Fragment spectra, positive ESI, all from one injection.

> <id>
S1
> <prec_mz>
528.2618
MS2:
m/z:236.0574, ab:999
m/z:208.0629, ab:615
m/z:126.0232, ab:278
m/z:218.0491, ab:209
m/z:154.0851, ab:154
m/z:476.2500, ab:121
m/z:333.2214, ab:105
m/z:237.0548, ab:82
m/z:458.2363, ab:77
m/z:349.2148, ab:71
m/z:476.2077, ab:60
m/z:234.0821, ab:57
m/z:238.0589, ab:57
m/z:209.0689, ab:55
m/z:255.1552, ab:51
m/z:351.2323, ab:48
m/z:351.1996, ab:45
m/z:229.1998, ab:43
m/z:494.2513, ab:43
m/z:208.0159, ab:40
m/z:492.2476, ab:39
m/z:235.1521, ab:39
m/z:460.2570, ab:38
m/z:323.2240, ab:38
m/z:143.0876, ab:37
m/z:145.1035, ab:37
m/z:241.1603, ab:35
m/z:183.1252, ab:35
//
Ion C26H42NO8S+, likely [M+H]+ of C26H41NO8S; structure open. Likely class: Steroids and steroid derivatives. A better scan would help confirm this. (p = 0.85). Observed at 227 s.
Candidates, with the chance of each: CC(CCC(=O)NCCS(=O)(=O)O)C1CCC2C3C(O)CC4CC(O)CCC4(C)C3C(=O)C(=O)C12C as [M+H]+ (in silico) 0.10; CC(CCC(=O)OCCS(=O)(=O)O)C1CCC2C3C(=O)CC4CC(=O)CCC4(C)C3CC(=O)C12C as [M+NH4]+ 0.04; none of these 0.86

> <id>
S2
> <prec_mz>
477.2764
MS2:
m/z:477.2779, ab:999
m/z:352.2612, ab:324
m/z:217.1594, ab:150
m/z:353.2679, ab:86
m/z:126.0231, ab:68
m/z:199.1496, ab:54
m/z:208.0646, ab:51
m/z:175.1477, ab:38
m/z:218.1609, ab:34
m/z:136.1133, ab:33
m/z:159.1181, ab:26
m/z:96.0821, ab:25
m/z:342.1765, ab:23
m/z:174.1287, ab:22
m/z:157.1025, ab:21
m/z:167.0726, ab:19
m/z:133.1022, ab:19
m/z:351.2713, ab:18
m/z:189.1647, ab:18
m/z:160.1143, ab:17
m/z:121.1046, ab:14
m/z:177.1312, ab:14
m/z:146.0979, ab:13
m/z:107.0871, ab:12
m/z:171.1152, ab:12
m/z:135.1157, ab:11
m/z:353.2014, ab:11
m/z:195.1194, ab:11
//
Low-mass fragments fit 136.1133 C9H14N+, 133.1022 C10H13+, 96.0821 C6H10N+. Ranked ion formulas (unconfirmed): C26H41N2O4S+ 0.47. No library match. Observed at 229 s.

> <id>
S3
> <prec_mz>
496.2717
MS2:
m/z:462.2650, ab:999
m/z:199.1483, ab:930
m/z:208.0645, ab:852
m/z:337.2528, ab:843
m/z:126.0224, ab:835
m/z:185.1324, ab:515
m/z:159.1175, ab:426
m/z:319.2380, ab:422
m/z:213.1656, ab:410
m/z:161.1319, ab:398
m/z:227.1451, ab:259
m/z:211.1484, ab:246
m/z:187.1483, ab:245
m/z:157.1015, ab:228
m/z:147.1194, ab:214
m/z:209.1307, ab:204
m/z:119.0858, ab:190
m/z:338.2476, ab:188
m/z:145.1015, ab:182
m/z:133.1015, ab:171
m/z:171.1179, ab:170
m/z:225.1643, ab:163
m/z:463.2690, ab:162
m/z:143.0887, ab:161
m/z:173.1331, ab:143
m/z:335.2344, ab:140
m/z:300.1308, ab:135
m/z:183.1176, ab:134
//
Ion formula C26H42NO6S+; adduct and structure open. Likely class: Steroids and steroid derivatives. A better scan would help confirm this. (p = 0.97). Observed at 231 s.

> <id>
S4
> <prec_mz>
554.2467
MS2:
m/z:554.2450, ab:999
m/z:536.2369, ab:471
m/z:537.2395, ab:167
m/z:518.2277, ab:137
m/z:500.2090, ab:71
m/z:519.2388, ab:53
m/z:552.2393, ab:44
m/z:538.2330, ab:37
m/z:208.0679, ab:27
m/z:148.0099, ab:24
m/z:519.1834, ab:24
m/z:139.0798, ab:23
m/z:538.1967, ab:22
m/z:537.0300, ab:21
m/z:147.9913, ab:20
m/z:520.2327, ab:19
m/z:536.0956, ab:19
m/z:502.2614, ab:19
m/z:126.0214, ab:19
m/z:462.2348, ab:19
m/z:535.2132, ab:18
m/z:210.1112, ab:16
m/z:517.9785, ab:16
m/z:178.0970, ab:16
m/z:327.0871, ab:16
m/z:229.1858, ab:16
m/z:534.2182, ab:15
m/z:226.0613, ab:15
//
Mass differences fit H2O to 536.2369, 2 H2O to 518.2277. Ranked ion formulas (unconfirmed): C27H37N3NaO8+ 0.29; C27H35F3N3O6+ 0.11. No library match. Observed at 244 s.

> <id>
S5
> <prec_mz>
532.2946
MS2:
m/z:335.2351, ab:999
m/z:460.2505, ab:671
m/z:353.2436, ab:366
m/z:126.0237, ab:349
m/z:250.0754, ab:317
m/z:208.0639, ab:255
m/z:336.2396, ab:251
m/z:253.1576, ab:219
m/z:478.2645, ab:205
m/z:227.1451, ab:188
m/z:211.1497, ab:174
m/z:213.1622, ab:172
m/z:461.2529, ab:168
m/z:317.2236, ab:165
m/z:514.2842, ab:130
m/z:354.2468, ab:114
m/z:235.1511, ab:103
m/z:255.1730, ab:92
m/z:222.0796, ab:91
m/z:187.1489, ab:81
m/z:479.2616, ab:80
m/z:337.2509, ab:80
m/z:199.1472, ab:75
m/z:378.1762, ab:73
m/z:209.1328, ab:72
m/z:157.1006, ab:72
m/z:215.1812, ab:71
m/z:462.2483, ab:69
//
Mass differences fit H2O to 514.2842, 3 H2O to 478.2645. Peaks explained: 478.2645 C26H40NO5S+, 460.2505 C26H38NO4S+, 335.2351 C24H31O+, 253.1576 C18H21O+, 250.0754 C9H16NO5S+, 208.0639 C7H14NO4S+. [M+H]+ of C26H45NO8S; a weak lead is CC(CCC(=O)NCCS(=O)(=O)O)C1CCC2C3C(O)CC4C(O)C(O)CCC4(C)C3CC(O)C12C or something close to it. Likely class: Steroids and steroid derivatives. (p = 0.50). Observed at 246 s.

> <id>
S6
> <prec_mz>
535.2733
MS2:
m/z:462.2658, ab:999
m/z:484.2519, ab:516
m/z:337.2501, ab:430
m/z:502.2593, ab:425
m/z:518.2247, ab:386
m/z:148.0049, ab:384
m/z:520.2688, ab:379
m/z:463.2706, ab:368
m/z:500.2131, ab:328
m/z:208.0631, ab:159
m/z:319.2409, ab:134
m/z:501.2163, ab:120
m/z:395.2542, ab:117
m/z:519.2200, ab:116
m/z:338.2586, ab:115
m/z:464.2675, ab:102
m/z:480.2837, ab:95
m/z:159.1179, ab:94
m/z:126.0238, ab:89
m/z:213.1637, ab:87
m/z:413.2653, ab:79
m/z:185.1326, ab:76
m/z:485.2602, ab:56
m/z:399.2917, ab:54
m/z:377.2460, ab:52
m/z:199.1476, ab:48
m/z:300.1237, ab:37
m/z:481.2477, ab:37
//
Best ion formula, uncertain: C27H44NaO7S+. This ion alone may not settle the call. Observed at 255 s.

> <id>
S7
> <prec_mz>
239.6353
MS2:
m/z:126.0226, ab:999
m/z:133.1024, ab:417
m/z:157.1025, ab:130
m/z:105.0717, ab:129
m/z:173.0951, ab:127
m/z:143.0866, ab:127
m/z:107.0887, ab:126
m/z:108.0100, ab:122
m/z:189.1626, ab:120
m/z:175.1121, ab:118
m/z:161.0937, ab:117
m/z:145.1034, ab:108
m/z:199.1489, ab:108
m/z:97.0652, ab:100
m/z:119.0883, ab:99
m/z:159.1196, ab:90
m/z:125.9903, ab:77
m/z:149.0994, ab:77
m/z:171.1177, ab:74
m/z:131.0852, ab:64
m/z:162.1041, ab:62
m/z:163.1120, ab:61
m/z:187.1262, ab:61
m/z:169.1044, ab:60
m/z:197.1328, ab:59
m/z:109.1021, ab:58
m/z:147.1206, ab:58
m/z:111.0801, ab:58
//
No confident formula. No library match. Observed at 284 s.

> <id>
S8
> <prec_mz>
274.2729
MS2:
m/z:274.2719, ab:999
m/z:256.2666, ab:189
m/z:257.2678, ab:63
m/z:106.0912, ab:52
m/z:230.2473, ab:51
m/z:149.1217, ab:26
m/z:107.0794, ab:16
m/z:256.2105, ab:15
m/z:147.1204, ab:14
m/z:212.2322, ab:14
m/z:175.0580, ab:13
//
Ion formula C16H36NO2+; adduct and structure open. A better scan would help confirm this. Observed at 284 s.

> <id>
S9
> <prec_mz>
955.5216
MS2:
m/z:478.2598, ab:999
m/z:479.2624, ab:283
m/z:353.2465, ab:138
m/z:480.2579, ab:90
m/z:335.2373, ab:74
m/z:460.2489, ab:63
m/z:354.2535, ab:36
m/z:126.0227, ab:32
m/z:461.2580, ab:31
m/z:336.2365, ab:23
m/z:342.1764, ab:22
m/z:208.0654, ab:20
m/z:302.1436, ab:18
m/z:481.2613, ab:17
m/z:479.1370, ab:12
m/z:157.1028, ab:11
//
Best ion formula, uncertain: C52H79N2O10S2+. This ion alone may not settle the call. (p = 0.78). Observed at 290 s.

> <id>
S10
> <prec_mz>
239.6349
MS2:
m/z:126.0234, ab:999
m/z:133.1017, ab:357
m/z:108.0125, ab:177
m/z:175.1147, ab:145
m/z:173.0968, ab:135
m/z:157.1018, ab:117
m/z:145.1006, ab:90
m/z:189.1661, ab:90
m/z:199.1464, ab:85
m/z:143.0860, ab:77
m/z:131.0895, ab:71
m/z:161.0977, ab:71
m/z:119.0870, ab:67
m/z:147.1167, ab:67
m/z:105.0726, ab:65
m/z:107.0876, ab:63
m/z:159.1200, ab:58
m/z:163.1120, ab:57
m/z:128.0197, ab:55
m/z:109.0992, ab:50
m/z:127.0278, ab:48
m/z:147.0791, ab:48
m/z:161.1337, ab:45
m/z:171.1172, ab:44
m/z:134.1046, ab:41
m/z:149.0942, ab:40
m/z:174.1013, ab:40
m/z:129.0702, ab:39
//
No confident formula. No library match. Observed at 292 s.

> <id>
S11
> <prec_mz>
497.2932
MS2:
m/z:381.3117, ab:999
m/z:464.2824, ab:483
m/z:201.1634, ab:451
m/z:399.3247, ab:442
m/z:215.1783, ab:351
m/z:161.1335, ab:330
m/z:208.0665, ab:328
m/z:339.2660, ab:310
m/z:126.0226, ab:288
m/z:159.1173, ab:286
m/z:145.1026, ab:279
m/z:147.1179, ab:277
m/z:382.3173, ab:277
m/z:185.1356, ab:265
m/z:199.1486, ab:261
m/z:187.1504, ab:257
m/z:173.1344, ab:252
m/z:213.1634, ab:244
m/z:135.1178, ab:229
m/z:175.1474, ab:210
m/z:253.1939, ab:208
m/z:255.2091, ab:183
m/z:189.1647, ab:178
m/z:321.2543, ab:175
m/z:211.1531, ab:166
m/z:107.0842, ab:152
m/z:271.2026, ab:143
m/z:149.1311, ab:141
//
Main product ions: 399.3247 C27H43O2+, 215.1783 C16H23+, 201.1634 C15H21+, 161.1335 C12H17+. Ion formula C27H45O6S+; adduct and structure open. Likely class: Steroids and steroid derivatives. (p = 0.95). Observed at 295 s.

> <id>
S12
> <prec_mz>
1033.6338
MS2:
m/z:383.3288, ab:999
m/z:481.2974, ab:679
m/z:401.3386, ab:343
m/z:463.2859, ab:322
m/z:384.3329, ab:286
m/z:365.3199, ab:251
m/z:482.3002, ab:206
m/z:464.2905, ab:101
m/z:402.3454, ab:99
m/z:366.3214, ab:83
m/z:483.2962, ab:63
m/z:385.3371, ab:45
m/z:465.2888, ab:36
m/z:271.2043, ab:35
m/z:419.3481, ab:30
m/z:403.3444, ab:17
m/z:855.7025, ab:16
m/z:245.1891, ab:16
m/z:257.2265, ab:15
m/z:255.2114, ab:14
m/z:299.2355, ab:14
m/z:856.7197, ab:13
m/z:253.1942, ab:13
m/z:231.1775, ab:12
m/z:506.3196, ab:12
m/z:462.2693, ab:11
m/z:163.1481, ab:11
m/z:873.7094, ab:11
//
Best ion formula, uncertain: C54H97O14S2+. (p = 0.57). Observed at 322 s.

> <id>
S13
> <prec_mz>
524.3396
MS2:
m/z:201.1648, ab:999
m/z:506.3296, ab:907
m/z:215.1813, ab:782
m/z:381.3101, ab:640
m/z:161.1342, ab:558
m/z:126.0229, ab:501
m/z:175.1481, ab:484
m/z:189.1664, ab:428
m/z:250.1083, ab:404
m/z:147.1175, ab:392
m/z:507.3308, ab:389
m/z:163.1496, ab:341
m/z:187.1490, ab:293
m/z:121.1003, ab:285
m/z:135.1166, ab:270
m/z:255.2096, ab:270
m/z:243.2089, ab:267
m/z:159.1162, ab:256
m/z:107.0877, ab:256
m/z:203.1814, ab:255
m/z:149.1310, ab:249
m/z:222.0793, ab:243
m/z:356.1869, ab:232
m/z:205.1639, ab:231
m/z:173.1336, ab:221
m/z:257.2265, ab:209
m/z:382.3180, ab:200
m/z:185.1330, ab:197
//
Mass differences fit H2O to 506.3296. Main product ions: 506.3296 C29H48NO4S+, 201.1648 C15H21+, 126.0229 C2H8NO3S+. [M+H-H2O]+ of C29H51NO6S; a weak lead is 3alpha,7alpha-dihydroxy-5beta-cholestan-26-oyl taurine, CC(CCCC(C)C1CCC2C3C(O)CC4CC(O)CCC4(C)C3CCC12C)C(=O)NCCS(=O)(=O)O or something close to it. Likely class: Steroids and steroid derivatives. (p = 0.51). Observed at 323 s.
Candidates for C29H51NO6S [M+H-H2O]+, with the chance of each: 3alpha,7alpha-dihydroxy-5beta-cholestan-26-oyl taurine, CC(CCCC(C)C1CCC2C3C(O)CC4CC(O)CCC4(C)C3CCC12C)C(=O)NCCS(=O)(=O)O 0.41; none of these 0.59

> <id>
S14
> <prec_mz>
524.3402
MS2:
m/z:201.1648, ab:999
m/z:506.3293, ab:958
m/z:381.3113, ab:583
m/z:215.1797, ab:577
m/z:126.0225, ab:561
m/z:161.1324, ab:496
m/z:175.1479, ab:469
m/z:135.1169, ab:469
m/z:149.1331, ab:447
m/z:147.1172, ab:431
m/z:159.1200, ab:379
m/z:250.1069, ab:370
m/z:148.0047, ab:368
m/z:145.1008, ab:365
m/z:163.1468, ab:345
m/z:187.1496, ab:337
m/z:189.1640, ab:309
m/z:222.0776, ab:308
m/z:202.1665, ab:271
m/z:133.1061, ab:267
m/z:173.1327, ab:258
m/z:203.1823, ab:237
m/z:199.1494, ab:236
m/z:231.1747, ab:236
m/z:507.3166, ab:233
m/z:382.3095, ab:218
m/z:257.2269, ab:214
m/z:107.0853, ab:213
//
Mass differences fit NH3 to 507.3166, H2O to 506.3293. Fragments: 506.3293 C29H48NO4S+, 201.1648 C15H21+. [M+H-H2O]+ of C29H51NO6S; a weak lead is 3alpha,7alpha-dihydroxy-5beta-cholestan-26-oyl taurine, CC(CCCC(C)C1CCC2C3C(O)CC4CC(O)CCC4(C)C3CCC12C)C(=O)NCCS(=O)(=O)O or something close to it. Likely class: Steroids and steroid derivatives. (p = 0.51). Observed at 324 s.
Candidates for C29H51NO6S [M+H-H2O]+, with the chance of each: 3alpha,7alpha-dihydroxy-5beta-cholestan-26-oyl taurine, CC(CCCC(C)C1CCC2C3C(O)CC4CC(O)CCC4(C)C3CCC12C)C(=O)NCCS(=O)(=O)O 0.41; none of these 0.59

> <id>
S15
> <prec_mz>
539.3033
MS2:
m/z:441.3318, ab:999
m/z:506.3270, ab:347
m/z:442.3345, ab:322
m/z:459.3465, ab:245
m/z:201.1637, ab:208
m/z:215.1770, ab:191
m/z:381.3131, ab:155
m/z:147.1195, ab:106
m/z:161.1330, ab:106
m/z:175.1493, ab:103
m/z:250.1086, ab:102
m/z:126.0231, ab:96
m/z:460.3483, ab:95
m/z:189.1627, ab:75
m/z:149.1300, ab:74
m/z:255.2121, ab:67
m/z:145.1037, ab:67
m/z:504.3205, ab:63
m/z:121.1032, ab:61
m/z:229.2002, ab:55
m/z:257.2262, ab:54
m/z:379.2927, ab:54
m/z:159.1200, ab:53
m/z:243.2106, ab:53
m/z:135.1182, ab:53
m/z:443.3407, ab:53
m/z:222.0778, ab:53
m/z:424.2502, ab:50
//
Mass differences fit SO3 to 459.3465. Ion C27H48NaO7S+, likely [M+Na]+ of C27H48O7S; structure open. Likely class: Steroids and steroid derivatives. (p = 0.90). Observed at 325 s.

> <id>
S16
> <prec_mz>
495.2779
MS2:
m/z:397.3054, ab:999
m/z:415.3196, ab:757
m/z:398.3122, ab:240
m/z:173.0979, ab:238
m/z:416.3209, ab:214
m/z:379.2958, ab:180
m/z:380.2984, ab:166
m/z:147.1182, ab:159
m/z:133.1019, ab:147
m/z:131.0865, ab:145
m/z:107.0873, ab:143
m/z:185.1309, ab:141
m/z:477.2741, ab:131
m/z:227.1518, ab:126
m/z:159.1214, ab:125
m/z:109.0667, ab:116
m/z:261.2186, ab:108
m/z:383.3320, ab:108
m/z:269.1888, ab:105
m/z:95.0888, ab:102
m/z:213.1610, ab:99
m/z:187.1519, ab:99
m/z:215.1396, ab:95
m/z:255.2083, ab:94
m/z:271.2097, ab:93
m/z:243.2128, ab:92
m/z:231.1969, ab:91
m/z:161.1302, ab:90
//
Mass differences fit H3PO4 to 397.3054. Low-mass fragments fit 133.1019 C10H13+, 131.0865 C10H11+. No confident formula. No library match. Observed at 328 s.

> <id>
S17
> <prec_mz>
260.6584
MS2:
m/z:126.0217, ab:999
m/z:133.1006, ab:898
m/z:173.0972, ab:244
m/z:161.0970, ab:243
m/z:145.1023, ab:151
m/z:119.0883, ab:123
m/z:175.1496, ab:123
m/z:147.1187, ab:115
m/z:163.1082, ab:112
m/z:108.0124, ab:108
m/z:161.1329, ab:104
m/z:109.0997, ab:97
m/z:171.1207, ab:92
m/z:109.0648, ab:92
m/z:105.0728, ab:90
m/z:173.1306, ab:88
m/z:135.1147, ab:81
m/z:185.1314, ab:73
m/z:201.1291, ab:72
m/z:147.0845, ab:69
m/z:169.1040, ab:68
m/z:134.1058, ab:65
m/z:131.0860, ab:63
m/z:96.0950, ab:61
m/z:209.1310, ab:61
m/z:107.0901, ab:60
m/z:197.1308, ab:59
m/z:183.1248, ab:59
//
No confident formula. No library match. Observed at 344 s.

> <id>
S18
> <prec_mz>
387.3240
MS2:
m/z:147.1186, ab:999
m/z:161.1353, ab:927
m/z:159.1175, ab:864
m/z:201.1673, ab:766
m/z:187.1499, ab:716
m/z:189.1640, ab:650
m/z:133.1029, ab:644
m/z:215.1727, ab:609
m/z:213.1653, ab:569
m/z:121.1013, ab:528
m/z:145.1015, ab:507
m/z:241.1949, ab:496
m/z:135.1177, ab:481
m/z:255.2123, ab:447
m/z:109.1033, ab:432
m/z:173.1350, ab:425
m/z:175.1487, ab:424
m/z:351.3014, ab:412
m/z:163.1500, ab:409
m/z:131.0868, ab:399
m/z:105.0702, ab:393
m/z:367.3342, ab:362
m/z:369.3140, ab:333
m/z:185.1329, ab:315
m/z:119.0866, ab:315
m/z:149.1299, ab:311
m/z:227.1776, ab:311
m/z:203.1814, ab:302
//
Mass differences fit H2O to 369.3140. Ion formula C26H43O2+; adduct and structure open. Likely class: Steroids and steroid derivatives. (p = 0.95). Observed at 393 s.
Candidates for C26H42O2 [M+H]+, with the chance of each: CC(=O)CCCC(C)C1CCC2C3CC=C4CC(O)CCC4(C)C3CCC12C 0.07; CC12CCC(O)CC1=CCC1C2CCC2(C)C(CCCC(O)C3CC3)CCC12 0.06; CCC(=O)CCC(C)C1CCC2C3CC=C4CC(O)CCC4(C)C3CCC12C 0.06; none of these 0.81

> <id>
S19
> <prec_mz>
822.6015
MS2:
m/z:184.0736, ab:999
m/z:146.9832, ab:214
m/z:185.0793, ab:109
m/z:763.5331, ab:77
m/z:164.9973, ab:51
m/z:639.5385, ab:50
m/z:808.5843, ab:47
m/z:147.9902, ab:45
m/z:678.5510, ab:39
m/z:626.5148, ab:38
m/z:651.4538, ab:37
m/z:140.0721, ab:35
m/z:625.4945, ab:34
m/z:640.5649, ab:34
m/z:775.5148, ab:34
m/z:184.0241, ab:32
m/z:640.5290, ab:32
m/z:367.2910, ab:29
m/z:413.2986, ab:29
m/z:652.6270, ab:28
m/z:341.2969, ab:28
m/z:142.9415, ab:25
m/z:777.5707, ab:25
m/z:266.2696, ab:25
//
Best ion formula, uncertain: C47H85NO8P+. Observed at 468 s.

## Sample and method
Source given for the study: animalia
Acquired on: maXis
Preparation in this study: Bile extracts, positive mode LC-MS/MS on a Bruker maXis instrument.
Material: bile
Method: positive mode LC-MS/MS, maXis
Study: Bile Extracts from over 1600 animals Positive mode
Tags: Bile Acids, Animals, Bile Salts
